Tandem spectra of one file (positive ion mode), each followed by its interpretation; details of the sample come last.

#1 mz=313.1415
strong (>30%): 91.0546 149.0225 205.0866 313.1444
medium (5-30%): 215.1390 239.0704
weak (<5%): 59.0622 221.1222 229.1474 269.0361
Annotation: Likely Benzyl butyl phthalate, CCCCOC(=O)c1ccccc1C(=O)OCc1ccccc1 or a close isomer (C19H20O4, [M+H]+). Class: Benzene and substituted derivatives. RT = 1.1 min.
Structure candidates for C19H20O4 [M+H]+, most likely first: 71% Benzyl butyl phthalate, CCCCOC(=O)c1ccccc1C(=O)OCc1ccccc1 | 29% none of these
Peak formulas, by exact mass: m/z 313.1444 C19H21O4+ (precursor) | m/z 239.0704 C15H11O3+ loss of C4H10O | m/z 205.0866 C12H13O3+ loss of C7H8O | m/z 149.0225 C8H5O3+ loss of C11H16O | m/z 91.0546 C7H7+

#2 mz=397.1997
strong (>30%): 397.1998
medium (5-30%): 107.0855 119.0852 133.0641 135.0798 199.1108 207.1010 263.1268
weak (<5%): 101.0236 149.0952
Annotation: Best ion formula, uncertain: C24H29O5+. RT = 1.2 min.
Structure candidates for C24H30O6 [M+H-H2O]+, most likely first: 10% Dimethyldibenzylidene sorbitol, Cc1ccc(C2OC3COC(c4ccc(C)c(C)c4)OC3C(C(O)CO)O2)cc1C | 3% Cc1cc(C)cc(C2OC3COC(c4cc(C)cc(C)c4)OC3C(C(O)CO)O2)c1 | 87% none of these
Peak formulas, by exact mass: m/z 397.1998 C24H29O5+ (precursor) | m/z 263.1268 C15H19O4+ loss of C9H10O | m/z 207.1010 C12H15O3+ loss of C12H14O2 | m/z 199.1108 C14H15O+ loss of C10H14O4 | m/z 149.0952 C10H13O+ | m/z 135.0798 C9H11O+ | m/z 133.0641 C9H9O+ | m/z 119.0852 C9H11+ | m/z 107.0855 C8H11+ | m/z 101.0236 C4H5O3+

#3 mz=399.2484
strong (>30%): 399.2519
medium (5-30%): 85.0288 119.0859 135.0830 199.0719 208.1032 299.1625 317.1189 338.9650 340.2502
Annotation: [M+H]+ of C18H39O7P: Tri(butoxyethyl)phosphate, CCCCOCCOP(=O)(OCCOCCCC)OCCOCCCC, or an isomer much like it. A better scan would help confirm this. RT = 1.2 min.
Structure candidates for C18H39O7P [M+H]+, most likely first: 13% Tri(butoxyethyl)phosphate, CCCCOCCOP(=O)(OCCOCCCC)OCCOCCCC | 87% none of these
Peak formulas, by exact mass: m/z 399.2519 C18H40O7P+ (precursor) | m/z 299.1625 C12H28O6P+ loss of C6H12O | m/z 199.0719 C6H16O5P+ | m/z 119.0859 C9H11+ | m/z 85.0288 C4H5O2+

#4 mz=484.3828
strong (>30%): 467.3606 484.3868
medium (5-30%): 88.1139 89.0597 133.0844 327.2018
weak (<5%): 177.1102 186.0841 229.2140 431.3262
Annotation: [M+NH4]+ of C24H50O8; a weak lead is CCCCCCCCCCOCCOCCOCCOCCOCCOCCOCCO or something close to it. Class: Organooxygen compounds. A better scan would help confirm this. RT = 1.2 min.
Structure candidates for C24H50O8 [M+NH4]+, most likely first: 56% CCCCCCCCCCOCCOCCOCCOCCOCCOCCOCCO | 44% none of these
Peak formulas, by exact mass: m/z 484.3868 C24H54NO8+ (precursor) | m/z 467.3606 C24H51O8+ loss of NH3 | m/z 327.2018 C14H31O8+ loss of C10H23N | m/z 89.0597 C4H9O2+

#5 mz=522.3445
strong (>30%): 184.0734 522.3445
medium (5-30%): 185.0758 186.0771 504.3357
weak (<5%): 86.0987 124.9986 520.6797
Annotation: A weak lead: LPC 18:2, C26H50NO7P, [M+H]+. What was isolated is the M+2 isotope of that ion. RT = 1.2 min

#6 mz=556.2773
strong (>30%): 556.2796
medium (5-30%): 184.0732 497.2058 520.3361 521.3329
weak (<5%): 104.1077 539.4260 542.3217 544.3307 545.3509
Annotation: Precursor loses C3H9N to 497.2058. Fragments with one fitting formula: 104.1077 C5H14NO+. No confident formula. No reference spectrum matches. RT = 1.2 min

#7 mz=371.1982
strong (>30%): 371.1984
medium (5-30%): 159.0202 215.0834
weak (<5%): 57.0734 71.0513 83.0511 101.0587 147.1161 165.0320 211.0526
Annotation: Likely metal adduct ion. RT = 1.3 min

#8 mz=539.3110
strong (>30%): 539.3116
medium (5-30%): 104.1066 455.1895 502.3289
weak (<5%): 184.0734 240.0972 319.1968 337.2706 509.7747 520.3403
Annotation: Fragments with one fitting formula: 104.1066 C5H14NO+. No confident formula. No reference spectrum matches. RT = 1.3 min

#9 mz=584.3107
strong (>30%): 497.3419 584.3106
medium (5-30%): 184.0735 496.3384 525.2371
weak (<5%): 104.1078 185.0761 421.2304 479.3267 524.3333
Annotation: A weak lead: LPC 20:3, C28H52NO7P, [M+K]+. This ion alone may not settle the call. RT = 1.5 min.
Peak formulas, by exact mass: m/z 584.3106 C28H52KNO7P+ (precursor) | m/z 525.2371 C25H43KO7P+ loss of C3H9N | m/z 497.3419 C28H50O5P+ loss of H2KNO2 | m/z 479.3267 C28H48O4P+ loss of H4KNO3 | m/z 104.1078 C5H14NO+

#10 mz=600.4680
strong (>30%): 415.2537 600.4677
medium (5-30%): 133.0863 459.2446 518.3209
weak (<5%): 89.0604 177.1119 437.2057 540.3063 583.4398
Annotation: [M+NH4]+ of C30H62O10; a weak lead is Polidocanol, CCCCCCCCCCCCOCCOCCOCCOCCOCCOCCOCCOCCOCCO or something close to it. Class: Organooxygen compounds. RT = 1.5 min.
Structure candidates for C30H62O10 [M+NH4]+, most likely first: 66% Polidocanol, CCCCCCCCCCCCOCCOCCOCCOCCOCCOCCOCCOCCOCCO | 3% CCCCCCCCCCC(C)OCCOCCOCCOCCOCCOCCOCCOCCOCCO (in silico) | 31% none of these
Peak formulas, by exact mass: m/z 600.4677 C30H66NO10+ (precursor) | m/z 583.4398 C30H63O10+ loss of NH3 | m/z 415.2537 C18H39O10+ loss of C12H27N | m/z 177.1119 C8H17O4+ | m/z 133.0863 C6H13O3+ | m/z 89.0604 C4H9O2+

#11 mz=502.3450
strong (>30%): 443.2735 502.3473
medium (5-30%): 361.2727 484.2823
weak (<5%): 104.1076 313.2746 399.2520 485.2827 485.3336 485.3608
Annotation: Precursor loses C3H9N to 443.2735. Fragments with one fitting formula: 104.1076 C5H14NO+. No confident formula. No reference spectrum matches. RT = 1.6 min

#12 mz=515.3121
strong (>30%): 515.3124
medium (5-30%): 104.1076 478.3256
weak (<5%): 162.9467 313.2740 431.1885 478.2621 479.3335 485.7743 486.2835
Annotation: Precursor loses HCl to 479.3335. Fragments with one fitting formula: 104.1076 C5H14NO+. No confident formula. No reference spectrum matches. RT = 1.6 min

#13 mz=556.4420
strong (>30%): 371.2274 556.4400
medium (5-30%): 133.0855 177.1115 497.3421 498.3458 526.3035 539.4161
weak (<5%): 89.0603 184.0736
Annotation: [M+NH4]+ of C28H58O9; a weak lead is Octaethylene glycol monododecyl ether, CCCCCCCCCCCCOCCOCCOCCOCCOCCOCCOCCOCCO or something close to it. Class: Organooxygen compounds. RT = 1.6 min.
Structure candidates for C28H58O9 [M+NH4]+, most likely first: 57% Octaethylene glycol monododecyl ether, CCCCCCCCCCCCOCCOCCOCCOCCOCCOCCOCCOCCO | 3% CCCCCCCCCCC(C)OCCOCCOCCOCCOCCOCCOCCOCCO (in silico) | 40% none of these
Peak formulas, by exact mass: m/z 556.4400 C28H62NO9+ (precursor) | m/z 539.4161 C28H59O9+ loss of NH3 | m/z 371.2274 C16H35O9+ loss of C12H27N | m/z 177.1115 C8H17O4+ | m/z 133.0855 C6H13O3+ | m/z 89.0603 C4H9O2+

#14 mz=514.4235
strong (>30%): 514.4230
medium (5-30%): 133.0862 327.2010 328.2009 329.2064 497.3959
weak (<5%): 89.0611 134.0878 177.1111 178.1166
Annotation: Precursor loses NH3 to 497.3959. No confident formula. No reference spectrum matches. RT = 1.6 min

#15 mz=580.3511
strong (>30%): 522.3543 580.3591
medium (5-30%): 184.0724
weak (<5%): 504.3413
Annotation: Formula candidates: C28H56NO7P2+ 0.42. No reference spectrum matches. RT = 1.7 min

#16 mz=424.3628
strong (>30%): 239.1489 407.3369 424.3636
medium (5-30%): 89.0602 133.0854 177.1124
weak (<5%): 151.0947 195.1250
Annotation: Likely Laureth-5, CCCCCCCCCCCCOCCOCCOCCOCCOCCO or a close isomer (C22H46O6, [M+NH4]+). Class: Organooxygen compounds. RT = 1.7 min.
Structure candidates for C22H46O6 [M+NH4]+, most likely first: 78% Laureth-5, CCCCCCCCCCCCOCCOCCOCCOCCOCCO | 4% CCCCCCCCCCC(C)OCCOCCOCCOCCOCCO | 18% none of these
Peak formulas, by exact mass: m/z 424.3636 C22H50NO6+ (precursor) | m/z 407.3369 C22H47O6+ loss of NH3 | m/z 239.1489 C10H23O6+ loss of C12H27N

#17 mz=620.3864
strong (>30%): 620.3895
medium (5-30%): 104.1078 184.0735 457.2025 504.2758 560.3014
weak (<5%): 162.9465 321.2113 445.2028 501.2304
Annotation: Best ion formula, uncertain: C31H59NO9P+. RT = 1.8 min

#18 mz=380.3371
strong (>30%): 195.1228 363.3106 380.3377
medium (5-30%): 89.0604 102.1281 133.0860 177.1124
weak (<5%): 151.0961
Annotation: Likely 3,6,9,12-Tetraoxatetracosan-1-ol, CCCCCCCCCCCCOCCOCCOCCOCCO or a close isomer (C20H42O5, [M+NH4]+). Class: Organooxygen compounds. RT = 1.8 min.
Structure candidates for C20H42O5 [M+NH4]+, most likely first: 79% 3,6,9,12-Tetraoxatetracosan-1-ol, CCCCCCCCCCCCOCCOCCOCCOCCO | 4% 2-[2-[2-[2-(3-methylundecoxy)ethoxy]ethoxy]ethoxy]ethanol, CCCCCCCCC(C)CCOCCOCCOCCOCCO | 17% none of these
Peak formulas, by exact mass: m/z 380.3377 C20H46NO5+ (precursor) | m/z 363.3106 C20H43O5+ loss of NH3 | m/z 195.1228 C8H19O5+ loss of C12H27N

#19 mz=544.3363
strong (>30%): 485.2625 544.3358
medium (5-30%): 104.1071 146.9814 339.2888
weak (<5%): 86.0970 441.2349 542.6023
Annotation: A weak lead: LPC 18:1, C26H52NO7P, [M+Na]+. This ion alone may not settle the call. RT = 1.8 min.
Peak formulas, by exact mass: m/z 544.3358 C26H52NNaO7P+ (precursor) | m/z 485.2625 C23H43NaO7P+ loss of C3H9N | m/z 146.9814 C2H5NaO4P+ | m/z 104.1071 C5H14NO+

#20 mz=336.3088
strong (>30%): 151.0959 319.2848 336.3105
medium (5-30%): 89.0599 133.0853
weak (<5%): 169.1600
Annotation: Likely Triethylene Glycol Monododecyl Ether, CCCCCCCCCCCCOCCOCCOCCO or a close isomer (C18H38O4, [M+NH4]+). Class: Organooxygen compounds. RT = 1.9 min.
Structure candidates for C18H38O4 [M+NH4]+, most likely first: 80% Triethylene Glycol Monododecyl Ether, CCCCCCCCCCCCOCCOCCOCCO | 3% 2-[2-[2-(10-methylundecoxy)ethoxy]ethoxy]ethanol, CC(C)CCCCCCCCCOCCOCCOCCO | 17% none of these
Peak formulas, by exact mass: m/z 336.3105 C18H42NO4+ (precursor) | m/z 319.2848 C18H39O4+ loss of NH3 | m/z 151.0959 C6H15O4+ loss of C12H27N

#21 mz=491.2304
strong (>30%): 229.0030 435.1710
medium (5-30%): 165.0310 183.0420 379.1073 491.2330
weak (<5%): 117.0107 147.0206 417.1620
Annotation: Best ion formula, uncertain: C23H41O7P2+. Class: Benzene and substituted derivatives. RT = 1.9 min.
Peak formulas, by exact mass: m/z 491.2330 C23H41O7P2+ (precursor) | m/z 435.1710 C19H33O7P2+ loss of C4H8 | m/z 379.1073 C15H25O7P2+ loss of C8H16 | m/z 229.0030 C5H11O6P2+ | m/z 165.0310 C5H10O4P+ | m/z 147.0206 C5H8O3P+

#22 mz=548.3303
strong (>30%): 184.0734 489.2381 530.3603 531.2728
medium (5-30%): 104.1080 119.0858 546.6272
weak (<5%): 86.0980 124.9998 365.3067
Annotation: Fragments with one fitting formula: 119.0858 C9H11+, 104.1080 C5H14NO+. No confident formula. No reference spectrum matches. RT = 2.0 min

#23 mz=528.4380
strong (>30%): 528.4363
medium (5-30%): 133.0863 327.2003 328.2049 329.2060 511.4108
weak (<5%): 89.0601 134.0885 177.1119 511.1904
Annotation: Best ion formula, uncertain: C27H60NO8+. What was isolated is the M+2 isotope of that ion. RT = 2.0 min

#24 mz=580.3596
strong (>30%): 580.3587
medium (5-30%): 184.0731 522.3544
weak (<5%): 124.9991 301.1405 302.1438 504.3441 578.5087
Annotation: Formula candidates: C28H55NO9P+ 0.41. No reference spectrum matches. RT = 2.0 min

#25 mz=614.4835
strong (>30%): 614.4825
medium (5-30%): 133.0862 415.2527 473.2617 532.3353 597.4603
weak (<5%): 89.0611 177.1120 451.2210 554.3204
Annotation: C31H68NO10+; most likely C31H64O10 as [M+NH4]+. No structure assigned. RT = 2.1 min.
Structure candidates for C31H64O10 [M+NH4]+, most likely first: 17% CCCCCCCCCCCCCOCCOCCOCCOCCOCCOCCOCCOCCOCCO | 7% CC(C)CCCCCCCCCCOCCOCCOCCOCCOCCOCCOCCOCCOCCO | 6% CCCCCCCCCCCC(C)OCCOCCOCCOCCOCCOCCOCCOCCOCCO (in silico) | 70% none of these
Peak formulas, by exact mass: m/z 614.4825 C31H68NO10+ (precursor) | m/z 597.4603 C31H65O10+ loss of NH3 | m/z 415.2527 C18H39O10+ loss of C13H29N | m/z 177.1120 C8H17O4+ | m/z 133.0862 C6H13O3+

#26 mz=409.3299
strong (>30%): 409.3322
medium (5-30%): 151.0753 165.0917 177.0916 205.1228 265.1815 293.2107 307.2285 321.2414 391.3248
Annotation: Best ion formula, uncertain: C25H45O4+. A better scan would help confirm this. RT = 2.1 min.
Peak formulas, by exact mass: m/z 409.3322 C25H45O4+ (precursor) | m/z 321.2414 C20H33O3+ loss of C5H12O | m/z 307.2285 C19H31O3+ loss of C6H14O | m/z 293.2107 C18H29O3+ loss of C7H16O | m/z 265.1815 C16H25O3+ loss of C9H20O | m/z 205.1228 C13H17O2+ | m/z 177.0916 C11H13O2+ | m/z 165.0917 C10H13O2+ | m/z 151.0753 C9H11O2+

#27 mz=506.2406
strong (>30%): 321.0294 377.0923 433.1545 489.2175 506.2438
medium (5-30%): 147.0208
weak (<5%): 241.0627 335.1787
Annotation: C23H42NO7P2+; most likely C23H38O7P2 as [M+NH4]+. No structure assigned. RT = 2.1 min.
Structure candidates for C23H38O7P2 [M+NH4]+, most likely first: 18% CC(C)(C)c1cc(C(C)(C)C)c(OP2OCC3(CO2)COP(=O)(O)OC3)c(C(C)(C)C)c1 (in silico) | 82% none of these
Peak formulas, by exact mass: m/z 506.2438 C23H42NO7P2+ (precursor) | m/z 489.2175 C23H39O7P2+ loss of NH3 | m/z 433.1545 C19H31O7P2+ loss of C4H11N | m/z 377.0923 C15H23O7P2+ loss of C8H19N | m/z 321.0294 C11H15O7P2+ loss of C12H27N | m/z 147.0208 C5H8O3P+

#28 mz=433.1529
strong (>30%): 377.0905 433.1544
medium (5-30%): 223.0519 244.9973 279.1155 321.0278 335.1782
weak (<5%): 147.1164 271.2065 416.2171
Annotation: Precursor loses C4H8 to 377.0905, H3PO4 to 335.1782. Fragments with one fitting formula: 147.1164 C11H15+. Formula candidates: C24H27NaO4P+ 0.09. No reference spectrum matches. RT = 2.1 min

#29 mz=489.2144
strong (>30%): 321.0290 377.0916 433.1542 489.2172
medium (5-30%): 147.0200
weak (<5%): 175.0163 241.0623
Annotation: Best ion formula, uncertain: C23H39O7P2+. This ion alone may not settle the call. RT = 2.1 min.
Peak formulas, by exact mass: m/z 489.2172 C23H39O7P2+ (precursor) | m/z 433.1542 C19H31O7P2+ loss of C4H8 | m/z 377.0916 C15H23O7P2+ loss of C8H16 | m/z 321.0290 C11H15O7P2+ loss of C12H24 | m/z 147.0200 C5H8O3P+

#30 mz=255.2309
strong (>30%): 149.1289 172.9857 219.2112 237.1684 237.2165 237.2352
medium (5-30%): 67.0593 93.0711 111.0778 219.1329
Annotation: Precursor loses 2 H2O to 219.2112. No confident formula. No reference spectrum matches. RT = 2.2 min

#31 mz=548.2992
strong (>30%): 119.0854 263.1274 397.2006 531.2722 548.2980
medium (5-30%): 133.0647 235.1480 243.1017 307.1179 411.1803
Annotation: C33H42NO6+; most likely C33H38O6 as [M+NH4]+. No structure assigned. RT = 2.2 min.
Peak formulas, by exact mass: m/z 548.2980 C33H42NO6+ (precursor) | m/z 531.2722 C33H39O6+ loss of NH3 | m/z 411.1803 C24H27O6+ loss of C9H15N | m/z 397.2006 C24H29O5+ loss of C9H13NO | m/z 307.1179 C16H19O6+ | m/z 263.1274 C15H19O4+ | m/z 243.1017 C15H15O3+ | m/z 235.1480 C18H19+ | m/z 133.0647 C9H9O+ | m/z 119.0854 C9H11+

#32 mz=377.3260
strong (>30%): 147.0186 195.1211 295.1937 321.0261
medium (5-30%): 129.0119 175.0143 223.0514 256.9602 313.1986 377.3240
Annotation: Best ion formula, uncertain: C21H45O5+. A better scan would help confirm this. RT = 2.2 min

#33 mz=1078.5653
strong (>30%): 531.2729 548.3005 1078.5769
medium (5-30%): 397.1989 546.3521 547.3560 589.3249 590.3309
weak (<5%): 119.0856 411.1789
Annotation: Best ion formula, uncertain: C66H80NO12+. This ion alone may not settle the call. Much of the strong signal is not assigned to this ion. RT = 2.2 min

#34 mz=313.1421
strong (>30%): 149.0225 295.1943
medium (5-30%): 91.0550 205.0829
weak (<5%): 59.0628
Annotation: Best ion formula, uncertain: C19H21O4+. A better scan would help confirm this. Much of the strong signal is not assigned to this ion. RT = 2.2 min

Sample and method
Species: Mus musculus
Study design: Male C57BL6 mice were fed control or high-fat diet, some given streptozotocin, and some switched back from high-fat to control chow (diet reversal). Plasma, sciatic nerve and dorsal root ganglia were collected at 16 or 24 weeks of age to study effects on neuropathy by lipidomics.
Sample: time: 16 weeks of age; strain: C57BL/6; material: plasma; treatment: high-fat diet
Title: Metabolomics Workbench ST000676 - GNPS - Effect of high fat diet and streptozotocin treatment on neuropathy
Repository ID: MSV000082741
